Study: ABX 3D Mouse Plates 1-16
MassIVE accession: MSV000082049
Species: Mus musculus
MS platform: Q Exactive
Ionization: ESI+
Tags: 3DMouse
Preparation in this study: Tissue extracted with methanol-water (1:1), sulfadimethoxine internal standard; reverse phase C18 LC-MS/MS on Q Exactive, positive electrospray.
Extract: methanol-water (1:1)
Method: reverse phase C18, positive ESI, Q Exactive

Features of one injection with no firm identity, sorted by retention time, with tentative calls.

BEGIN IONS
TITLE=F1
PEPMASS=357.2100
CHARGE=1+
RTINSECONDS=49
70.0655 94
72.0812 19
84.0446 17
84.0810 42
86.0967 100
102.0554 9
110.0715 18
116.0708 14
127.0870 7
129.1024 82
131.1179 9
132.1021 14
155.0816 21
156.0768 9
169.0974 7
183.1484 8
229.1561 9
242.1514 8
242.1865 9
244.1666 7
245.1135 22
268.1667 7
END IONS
Small ions: 156.0768 C6H10N3O2+, 155.0816 C7H11N2O2+, 132.1021 C6H14NO2+, 127.0870 C6H11N2O+, 116.0708 C5H10NO2+, 110.0715 C5H8N3+, 102.0554 C4H8NO2+, 86.0967 C5H12N+, 84.0810 C5H10N+, 84.0446 C4H6NO+, 72.0812 C4H10N+, 70.0655 C4H8N+. Often a marker: 110.0715 (histidine immonium), 86.0967 (leucine or isoleucine immonium), 84.0810 (lysine or pipecolate immonium); isomers are possible. No confident formula. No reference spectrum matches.

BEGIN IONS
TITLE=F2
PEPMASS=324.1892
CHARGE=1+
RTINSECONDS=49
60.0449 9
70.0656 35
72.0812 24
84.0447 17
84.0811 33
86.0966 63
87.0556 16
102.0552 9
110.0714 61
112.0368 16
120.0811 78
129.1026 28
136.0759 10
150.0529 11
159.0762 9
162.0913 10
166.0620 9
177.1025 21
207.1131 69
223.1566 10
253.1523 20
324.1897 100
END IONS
Best ion formula, uncertain: C14H27N3NaO4+.
Peak assignments: 60.0449 C2H6NO+ | 70.0656 C4H8N+ | 72.0812 C4H10N+ | 84.0447 C4H6NO+ | 84.0811 C5H10N+ | 86.0966 C5H12N+ | 87.0556 C3H7N2O+ | 102.0552 C4H8NO2+ | 110.0714 C5H8N3+ | 112.0368 C3H7NNaO2+ | 120.0811 C8H10N+ | 136.0759 C8H10NO+ | 150.0529 C6H9NNaO2+ | 159.0762 C6H11N2O3+ | 162.0913 C10H12NO+ | 166.0620 C7H8N3O2+ | 177.1025 C10H13N2O+ | 207.1131 C11H15N2O2+ | 223.1566 C13H21NO2+• | 253.1523 C11H22N2NaO3+ (C3H5NO lost) | 324.1897 C14H27N3NaO4+ precursor

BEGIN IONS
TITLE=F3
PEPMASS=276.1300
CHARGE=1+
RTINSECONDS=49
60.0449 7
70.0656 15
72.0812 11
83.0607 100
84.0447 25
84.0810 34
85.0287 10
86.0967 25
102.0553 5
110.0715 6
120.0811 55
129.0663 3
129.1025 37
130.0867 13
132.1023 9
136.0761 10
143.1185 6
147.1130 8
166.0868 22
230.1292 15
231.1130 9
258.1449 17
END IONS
Small ions: 147.1130 C6H15N2O2+, 110.0715 C5H8N3+, 83.0607 C4H7N2+, 72.0812 C4H10N+, 70.0656 C4H8N+, 60.0449 C2H6NO+. Often a marker: 70.0656 (proline immonium); isomers are possible. Tentative formulas, best first: C9H18N5O5+ 0.16. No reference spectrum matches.

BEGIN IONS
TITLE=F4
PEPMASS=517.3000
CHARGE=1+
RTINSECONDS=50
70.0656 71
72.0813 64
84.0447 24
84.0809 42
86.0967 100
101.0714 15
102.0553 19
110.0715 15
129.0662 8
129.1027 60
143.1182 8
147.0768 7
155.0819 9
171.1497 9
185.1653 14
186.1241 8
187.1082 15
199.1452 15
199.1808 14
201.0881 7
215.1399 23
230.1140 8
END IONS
Best ion formula, uncertain: C22H41N6O8+. This scan alone may not settle the call.
Peak assignments: 70.0656 C4H8N+ | 72.0813 C4H10N+ | 84.0447 C4H6NO+ | 84.0809 C5H10N+ | 86.0967 C5H12N+ | 101.0714 C4H9N2O+ | 102.0553 C4H8NO2+ | 110.0715 C5H8N3+ | 129.0662 C5H9N2O2+ | 143.1182 C7H15N2O+ | 147.0768 C5H11N2O3+ | 155.0819 C7H11N2O2+ | 171.1497 C9H19N2O+ | 185.1653 C10H21N2O+ | 186.1241 C8H16N3O2+ | 187.1082 C8H15N2O3+ | 199.1452 C10H19N2O2+ | 199.1808 C11H23N2O+ | 215.1399 C10H19N2O3+ | 230.1140 C9H16N3O4+

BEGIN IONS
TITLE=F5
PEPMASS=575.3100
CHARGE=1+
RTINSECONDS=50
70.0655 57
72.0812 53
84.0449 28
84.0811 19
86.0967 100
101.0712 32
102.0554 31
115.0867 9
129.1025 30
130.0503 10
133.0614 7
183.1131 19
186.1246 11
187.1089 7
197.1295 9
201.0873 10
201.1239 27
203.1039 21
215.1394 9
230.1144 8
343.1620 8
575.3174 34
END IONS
Small ions: 130.0503 C5H8NO3+, 115.0867 C5H11N2O+, 102.0554 C4H8NO2+, 101.0712 C4H9N2O+, 86.0967 C5H12N+, 84.0811 C5H10N+, 84.0449 C4H6NO+, 72.0812 C4H10N+, 70.0655 C4H8N+. Often a marker: 86.0967 (leucine or isoleucine immonium), 84.0811 (lysine or pipecolate immonium), 84.0449 (glutamate or glutamine fragment); isomers are possible. No confident formula. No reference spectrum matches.

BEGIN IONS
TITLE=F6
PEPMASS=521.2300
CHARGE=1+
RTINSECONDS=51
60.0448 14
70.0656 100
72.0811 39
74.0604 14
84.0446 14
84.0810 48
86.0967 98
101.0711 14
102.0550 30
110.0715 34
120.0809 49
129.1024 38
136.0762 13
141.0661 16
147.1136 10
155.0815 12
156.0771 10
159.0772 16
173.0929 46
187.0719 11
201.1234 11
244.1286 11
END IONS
Small ions: 173.0929 C7H13N2O3+, 159.0772 C6H11N2O3+, 156.0771 C6H10N3O2+, 147.1136 C6H15N2O2+, 141.0661 C6H9N2O2+, 136.0762 C8H10NO+, 120.0809 C8H10N+, 110.0715 C5H8N3+, 102.0550 C4H8NO2+, 101.0711 C4H9N2O+, 86.0967 C5H12N+, 84.0810 C5H10N+, 84.0446 C4H6NO+, 74.0604 C3H8NO+, 72.0811 C4H10N+, 70.0656 C4H8N+, 60.0448 C2H6NO+. Often a marker: 120.0809 (phenylalanine immonium), 110.0715 (histidine immonium), 86.0967 (leucine or isoleucine immonium); isomers are possible. Tentative formulas, best first: C30H29N6O3+ 0.09. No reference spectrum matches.

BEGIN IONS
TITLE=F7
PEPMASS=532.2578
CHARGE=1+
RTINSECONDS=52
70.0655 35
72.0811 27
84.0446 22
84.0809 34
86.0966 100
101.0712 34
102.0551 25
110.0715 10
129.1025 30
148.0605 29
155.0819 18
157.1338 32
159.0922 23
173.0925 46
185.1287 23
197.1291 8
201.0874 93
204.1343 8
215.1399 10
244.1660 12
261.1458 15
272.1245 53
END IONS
Small ions: 173.0925 C7H13N2O3+, 159.0922 C10H11N2+, 157.1338 C8H17N2O+, 155.0819 C7H11N2O2+, 110.0715 C5H8N3+, 102.0551 C4H8NO2+, 101.0712 C4H9N2O+, 86.0966 C5H12N+, 84.0809 C5H10N+, 84.0446 C4H6NO+, 72.0811 C4H10N+, 70.0655 C4H8N+. Often a marker: 159.0922 (tryptophan immonium), 86.0966 (leucine or isoleucine immonium), 84.0809 (lysine or pipecolate immonium); isomers are possible. No confident formula. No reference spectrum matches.

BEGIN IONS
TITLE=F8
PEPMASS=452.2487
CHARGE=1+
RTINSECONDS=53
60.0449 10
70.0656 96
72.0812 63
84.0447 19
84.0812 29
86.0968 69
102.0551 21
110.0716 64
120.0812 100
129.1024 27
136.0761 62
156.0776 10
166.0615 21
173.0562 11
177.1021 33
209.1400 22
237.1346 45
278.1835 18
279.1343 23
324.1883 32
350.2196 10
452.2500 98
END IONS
Ion C19H35N5NaO6+, likely [M+Na]+ of C19H35N5O6; structure open.
Peak assignments: 60.0449 C2H6NO+ | 70.0656 C4H8N+ | 72.0812 C4H10N+ | 84.0447 C4H6NO+ | 84.0812 C5H10N+ | 86.0968 C5H12N+ | 102.0551 C4H8NO2+ | 110.0716 C5H8N3+ | 120.0812 C8H10N+ | 136.0761 C8H10NO+ | 156.0776 C6H10N3O2+ | 166.0615 C7H8N3O2+ | 173.0562 C6H9N2O4+ | 177.1021 C10H13N2O+ | 209.1400 C10H17N4O+ | 279.1343 C14H19N2O4+ | 324.1883 C11H26N5O6+ | 350.2196 C17H28N5O3+ | 452.2500 C19H35N5NaO6+ precursor

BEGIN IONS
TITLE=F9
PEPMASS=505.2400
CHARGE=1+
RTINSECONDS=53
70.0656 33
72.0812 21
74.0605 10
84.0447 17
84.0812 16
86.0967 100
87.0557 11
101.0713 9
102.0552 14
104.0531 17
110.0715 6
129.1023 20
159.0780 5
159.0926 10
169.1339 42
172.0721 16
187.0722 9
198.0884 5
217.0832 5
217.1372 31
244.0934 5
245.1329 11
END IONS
Small ions: 172.0721 C6H10N3O3+, 169.1339 C9H17N2O+, 159.0926 C10H11N2+, 110.0715 C5H8N3+, 102.0552 C4H8NO2+, 101.0713 C4H9N2O+, 87.0557 C3H7N2O+, 86.0967 C5H12N+, 84.0812 C5H10N+, 84.0447 C4H6NO+, 74.0605 C3H8NO+, 72.0812 C4H10N+, 70.0656 C4H8N+. Often a marker: 86.0967 (leucine or isoleucine immonium), 84.0812 (lysine or pipecolate immonium), 84.0447 (glutamate or glutamine fragment); isomers are possible. Tentative formulas, best first: C23H41N2O6S2+ 0.16. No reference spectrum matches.

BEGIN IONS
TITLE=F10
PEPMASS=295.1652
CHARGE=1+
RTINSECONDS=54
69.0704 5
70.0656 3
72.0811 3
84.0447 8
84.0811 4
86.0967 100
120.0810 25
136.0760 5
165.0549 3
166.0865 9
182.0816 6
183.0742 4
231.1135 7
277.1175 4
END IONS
Tentatively H-Leu-Tyr-OH, CC(C)CC(N)C(=O)NC(Cc1ccc(O)cc1)C(=O)O or a related isomer (C15H22N2O4, [M+H]+). Likely class: Carboxylic acids and derivatives.
Chance of each structure for C15H22N2O4 [M+H]+: H-Leu-Tyr-OH, CC(C)CC(N)C(=O)NC(Cc1ccc(O)cc1)C(=O)O: 55% | Ile-Tyr, CCC(C)C(N)C(=O)NC(Cc1ccc(O)cc1)C(=O)O: 11% | none of these: 34%
Peak assignments: 69.0704 C5H9+ | 84.0447 C4H6NO+ | 86.0967 C5H12N+ | 120.0810 C8H10N+ | 136.0760 C8H10NO+ | 166.0865 C9H12NO2+ | 182.0816 C9H12NO3+ | 231.1135 C13H15N2O2+ (C2H8O2 lost)

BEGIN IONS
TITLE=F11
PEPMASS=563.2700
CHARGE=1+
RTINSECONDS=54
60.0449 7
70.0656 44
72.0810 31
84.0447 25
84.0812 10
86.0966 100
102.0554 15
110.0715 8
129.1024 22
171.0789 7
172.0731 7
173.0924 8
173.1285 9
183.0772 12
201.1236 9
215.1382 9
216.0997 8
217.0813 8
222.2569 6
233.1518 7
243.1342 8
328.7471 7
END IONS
Small ions: 173.0924 C7H13N2O3+, 110.0715 C5H8N3+, 102.0554 C4H8NO2+, 86.0966 C5H12N+, 84.0812 C5H10N+, 84.0447 C4H6NO+, 72.0810 C4H10N+, 70.0656 C4H8N+, 60.0449 C2H6NO+. Often a marker: 86.0966 (leucine or isoleucine immonium), 84.0447 (glutamate or glutamine fragment), 70.0656 (proline immonium); isomers are possible. No confident formula. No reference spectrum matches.

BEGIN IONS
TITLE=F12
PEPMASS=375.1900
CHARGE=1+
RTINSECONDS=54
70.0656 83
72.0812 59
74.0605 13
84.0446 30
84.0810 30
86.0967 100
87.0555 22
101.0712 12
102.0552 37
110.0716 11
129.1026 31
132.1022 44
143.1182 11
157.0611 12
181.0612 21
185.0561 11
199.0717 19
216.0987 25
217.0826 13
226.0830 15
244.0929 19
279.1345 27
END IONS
Small ions: 157.0611 C6H9N2O3+, 143.1182 C7H15N2O+, 132.1022 C6H14NO2+, 110.0716 C5H8N3+, 102.0552 C4H8NO2+, 101.0712 C4H9N2O+, 87.0555 C3H7N2O+, 86.0967 C5H12N+, 84.0810 C5H10N+, 84.0446 C4H6NO+, 74.0605 C3H8NO+, 72.0812 C4H10N+, 70.0656 C4H8N+. Often a marker: 86.0967 (leucine or isoleucine immonium), 84.0810 (lysine or pipecolate immonium), 84.0446 (glutamate or glutamine fragment); isomers are possible. No confident formula. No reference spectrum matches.

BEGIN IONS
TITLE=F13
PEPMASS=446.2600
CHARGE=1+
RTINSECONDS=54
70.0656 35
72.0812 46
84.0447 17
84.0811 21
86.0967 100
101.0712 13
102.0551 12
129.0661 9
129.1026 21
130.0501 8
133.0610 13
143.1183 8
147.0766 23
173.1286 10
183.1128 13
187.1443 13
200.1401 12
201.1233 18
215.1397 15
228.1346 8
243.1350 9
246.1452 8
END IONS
Ion C19H36N5O7+, likely [M+H]+ of C19H35N5O7; structure open. This scan alone may not settle the call.
Chance of each structure for C19H35N5O7 [M+H]+: CC(C)CC(NC(=O)C(CO)NC(=O)C(CCC(N)=O)NC(=O)C(N)C(C)C)C(=O)O (in silico): 8% | CCC(C)C(NC(=O)C(CO)NC(=O)C(CCC(N)=O)NC(=O)C(N)C(C)C)C(=O)O (in silico): 4% | none of these: 88%
Peak assignments: 70.0656 C4H8N+ | 72.0812 C4H10N+ | 84.0447 C4H6NO+ | 84.0811 C5H10N+ | 86.0967 C5H12N+ | 101.0712 C4H9N2O+ | 102.0551 C4H8NO2+ | 129.0661 C5H9N2O2+ | 130.0501 C5H8NO3+ | 133.0610 C4H9N2O3+ | 143.1183 C7H15N2O+ | 147.0766 C5H11N2O3+ | 173.1286 C8H17N2O2+ | 183.1128 C9H15N2O2+ | 187.1443 C9H19N2O2+ | 200.1401 C9H18N3O2+ | 201.1233 C9H17N2O3+ | 215.1397 C10H19N2O3+ | 228.1346 C10H18N3O3+ | 243.1350 C11H19N2O4+ | 246.1452 C10H20N3O4+

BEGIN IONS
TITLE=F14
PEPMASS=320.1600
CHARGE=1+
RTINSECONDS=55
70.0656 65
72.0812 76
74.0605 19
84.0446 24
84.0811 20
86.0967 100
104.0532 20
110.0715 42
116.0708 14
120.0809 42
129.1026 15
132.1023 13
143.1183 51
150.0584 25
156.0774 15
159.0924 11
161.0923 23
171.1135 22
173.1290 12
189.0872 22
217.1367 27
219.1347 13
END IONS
Best ion formula, uncertain: C16H22N3O4+. This scan alone may not settle the call.
Peak assignments: 70.0656 C4H8N+ | 72.0812 C4H10N+ | 74.0605 C3H8NO+ | 84.0446 C4H6NO+ | 84.0811 C5H10N+ | 86.0967 C5H12N+ | 110.0715 C5H8N3+ | 116.0708 C5H10NO2+ | 120.0809 C8H10N+ | 132.1023 C6H14NO2+ | 143.1183 C7H15N2O+ | 156.0774 C6H10N3O2+ | 159.0924 C10H11N2+ | 161.0923 C6H13N2O3+ | 171.1135 C8H15N2O2+ | 173.1290 C8H17N2O2+ | 189.0872 C7H13N2O4+

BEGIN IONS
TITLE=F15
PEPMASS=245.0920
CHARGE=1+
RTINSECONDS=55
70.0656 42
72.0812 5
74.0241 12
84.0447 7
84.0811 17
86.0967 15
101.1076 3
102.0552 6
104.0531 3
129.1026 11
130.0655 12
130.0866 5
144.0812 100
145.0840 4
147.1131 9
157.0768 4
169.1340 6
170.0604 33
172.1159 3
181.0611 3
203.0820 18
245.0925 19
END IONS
Ion formula C13H13N2O3+; adduct and structure open. This scan alone may not settle the call.
Chance of each structure for C13H12N2O3 [M+H]+: 2-[2-(1H-indol-3-yl)-4-oxoazetidin-1-yl]acetic acid, O=C(O)CN1C(=O)CC1c1c[nH]c2ccccc12: 10% | O=Cn1c2c(c3ccccc31)CC(C(=O)O)NC2: 7% | none of these: 83%
Peak assignments: 70.0656 C4H8N+ | 74.0241 C2H4NO2+ | 84.0447 C4H6NO+ | 102.0552 C4H8NO2+ | 130.0655 C9H8N+ | 144.0812 C10H10N+ | 170.0604 C11H8NO+ (C2H5NO2 lost) | 203.0820 C11H11N2O2+ (C2H2O lost) | 245.0925 C13H13N2O3+ precursor

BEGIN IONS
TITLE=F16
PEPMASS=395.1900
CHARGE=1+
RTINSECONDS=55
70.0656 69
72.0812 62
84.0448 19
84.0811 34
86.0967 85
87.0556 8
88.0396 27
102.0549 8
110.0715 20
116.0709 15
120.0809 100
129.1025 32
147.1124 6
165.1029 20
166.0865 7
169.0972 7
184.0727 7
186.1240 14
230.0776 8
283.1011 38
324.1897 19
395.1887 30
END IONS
Best ion formula, uncertain: C16H28N4NaO6+. Another ion of the same compound would help confirm this.
Peak assignments: 70.0656 C4H8N+ | 72.0812 C4H10N+ | 84.0448 C4H6NO+ | 84.0811 C5H10N+ | 86.0967 C5H12N+ | 87.0556 C3H7N2O+ | 88.0396 C3H6NO2+ | 102.0549 C4H8NO2+ | 110.0715 C5H8N3+ | 116.0709 C5H10NO2+ | 120.0809 C8H10N+ | 147.1124 C6H15N2O2+ | 165.1029 C9H13N2O+ | 166.0865 C9H12NO2+ | 169.0972 C8H13N2O2+ | 184.0727 C7H10N3O3+ | 186.1240 C8H16N3O2+ | 230.0776 C8H12N3O5+ | 283.1011 C9H16N4NaO5+ | 324.1897 C14H27N3NaO4+ (C2HNO2 lost) | 395.1887 C16H28N4NaO6+ precursor

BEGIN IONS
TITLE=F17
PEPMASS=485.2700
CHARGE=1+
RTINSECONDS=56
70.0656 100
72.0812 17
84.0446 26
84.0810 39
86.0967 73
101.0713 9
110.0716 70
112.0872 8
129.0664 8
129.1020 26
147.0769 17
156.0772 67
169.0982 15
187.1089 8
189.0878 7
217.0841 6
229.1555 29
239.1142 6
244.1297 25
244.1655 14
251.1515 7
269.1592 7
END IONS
Ion C21H37N6O7+, likely [M+H]+ of C21H36N6O7; structure open.
Peak assignments: 70.0656 C4H8N+ | 72.0812 C4H10N+ | 84.0446 C4H6NO+ | 84.0810 C5H10N+ | 86.0967 C5H12N+ | 101.0713 C4H9N2O+ | 110.0716 C5H8N3+ | 112.0872 C5H10N3+ | 129.0664 C5H9N2O2+ | 147.0769 C5H11N2O3+ | 156.0772 C6H10N3O2+ | 169.0982 C8H13N2O2+ | 187.1089 C8H15N2O3+ | 217.0841 C9H9N6O+ | 229.1555 C11H21N2O3+ | 239.1142 C10H15N4O3+ | 244.1297 C10H18N3O4+ | 244.1655 C11H22N3O3+ | 251.1515 C12H19N4O2+ | 269.1592 C11H25O7+

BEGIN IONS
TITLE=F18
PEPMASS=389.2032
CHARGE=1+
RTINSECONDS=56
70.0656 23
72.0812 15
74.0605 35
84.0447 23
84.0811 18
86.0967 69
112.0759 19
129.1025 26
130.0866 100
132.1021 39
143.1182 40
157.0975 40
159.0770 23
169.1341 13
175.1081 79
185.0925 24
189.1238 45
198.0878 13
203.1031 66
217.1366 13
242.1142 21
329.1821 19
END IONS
Ion C16H29N4O7+, likely [M+H]+ of C16H28N4O7; structure open. This scan alone may not settle the call.
Peak assignments: 70.0656 C4H8N+ | 72.0812 C4H10N+ | 74.0605 C3H8NO+ | 84.0447 C4H6NO+ | 84.0811 C5H10N+ | 86.0967 C5H12N+ | 112.0759 C6H10NO+ | 130.0866 C6H12NO2+ | 132.1021 C6H14NO2+ | 143.1182 C7H15N2O+ | 157.0975 C7H13N2O2+ | 159.0770 C6H11N2O3+ | 169.1341 C9H17N2O+ | 175.1081 C7H15N2O3+ | 185.0925 C8H13N2O3+ | 189.1238 C8H17N2O3+ | 198.0878 C8H12N3O3+ | 203.1031 C8H15N2O4+ | 242.1142 C10H16N3O4+ | 329.1821 C14H25N4O5+ (C2H4O2 lost)

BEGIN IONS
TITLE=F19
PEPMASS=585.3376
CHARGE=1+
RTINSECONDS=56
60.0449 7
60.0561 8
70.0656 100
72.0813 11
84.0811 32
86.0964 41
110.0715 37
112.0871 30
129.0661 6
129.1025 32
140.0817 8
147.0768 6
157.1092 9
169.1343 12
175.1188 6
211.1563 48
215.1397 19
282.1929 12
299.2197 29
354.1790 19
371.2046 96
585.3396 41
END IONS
Ion C25H45N8O8+, likely [M+H]+ of C25H44N8O8; structure open. This scan alone may not settle the call.
Peak assignments: 60.0449 C2H6NO+ | 70.0656 C4H8N+ | 72.0813 C4H10N+ | 84.0811 C5H10N+ | 86.0964 C5H12N+ | 110.0715 C5H8N3+ | 112.0871 C5H10N3+ | 129.0661 C5H9N2O2+ | 140.0817 C6H10N3O+ | 147.0768 C5H11N2O3+ | 157.1092 C6H13N4O+ | 169.1343 C9H17N2O+ | 175.1188 C6H15N4O2+ | 211.1563 C10H19N4O+ | 215.1397 C10H19N2O3+ | 299.2197 C13H27N6O2+ | 354.1790 C15H24N5O5+ | 371.2046 C15H27N6O5+ | 585.3396 C25H45N8O8+ precursor

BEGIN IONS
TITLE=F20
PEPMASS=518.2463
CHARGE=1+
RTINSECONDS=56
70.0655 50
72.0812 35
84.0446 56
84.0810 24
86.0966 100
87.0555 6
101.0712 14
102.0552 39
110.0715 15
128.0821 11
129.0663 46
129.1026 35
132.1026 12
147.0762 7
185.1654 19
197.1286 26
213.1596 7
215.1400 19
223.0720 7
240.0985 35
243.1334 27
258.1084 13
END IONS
Ion C21H36N5O10+, likely [M+H]+ of C21H35N5O10; structure open.
Peak assignments: 70.0655 C4H8N+ | 72.0812 C4H10N+ | 84.0446 C4H6NO+ | 84.0810 C5H10N+ | 86.0966 C5H12N+ | 87.0555 C3H7N2O+ | 101.0712 C4H9N2O+ | 102.0552 C4H8NO2+ | 110.0715 C5H8N3+ | 128.0821 C5H10N3O+ | 129.0663 C5H9N2O2+ | 132.1026 C6H14NO2+ | 147.0762 C5H11N2O3+ | 185.1654 C10H21N2O+ | 197.1286 C10H17N2O2+ | 213.1596 C11H21N2O2+ | 215.1400 C10H19N2O3+ | 223.0720 C10H11N2O4+ | 240.0985 C10H14N3O4+ | 243.1334 C9H17N5O3+• | 258.1084 C10H16N3O5+

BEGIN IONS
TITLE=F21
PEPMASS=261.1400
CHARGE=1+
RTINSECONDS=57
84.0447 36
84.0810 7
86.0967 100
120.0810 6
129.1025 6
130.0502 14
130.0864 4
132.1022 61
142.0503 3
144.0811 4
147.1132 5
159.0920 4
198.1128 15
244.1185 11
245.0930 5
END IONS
Small ions: 132.1022 C6H14NO2+, 86.0967 C5H12N+, 84.0810 C5H10N+, 84.0447 C4H6NO+. Often a marker: 86.0967 (leucine or isoleucine immonium), 84.0447 (glutamate or glutamine fragment); isomers are possible. No confident formula. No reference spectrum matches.

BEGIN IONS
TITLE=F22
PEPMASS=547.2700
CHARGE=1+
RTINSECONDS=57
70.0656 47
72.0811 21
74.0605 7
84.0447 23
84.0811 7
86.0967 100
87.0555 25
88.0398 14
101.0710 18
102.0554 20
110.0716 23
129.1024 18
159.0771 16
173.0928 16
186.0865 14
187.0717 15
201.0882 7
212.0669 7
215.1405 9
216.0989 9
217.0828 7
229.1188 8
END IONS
Small ions: 173.0928 C7H13N2O3+, 159.0771 C6H11N2O3+, 110.0716 C5H8N3+, 102.0554 C4H8NO2+, 101.0710 C4H9N2O+, 88.0398 C3H6NO2+, 87.0555 C3H7N2O+, 86.0967 C5H12N+, 84.0811 C5H10N+, 84.0447 C4H6NO+, 74.0605 C3H8NO+, 72.0811 C4H10N+, 70.0656 C4H8N+. Often a marker: 110.0716 (histidine immonium), 84.0447 (glutamate or glutamine fragment), 70.0656 (proline immonium); isomers are possible. No confident formula. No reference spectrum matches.
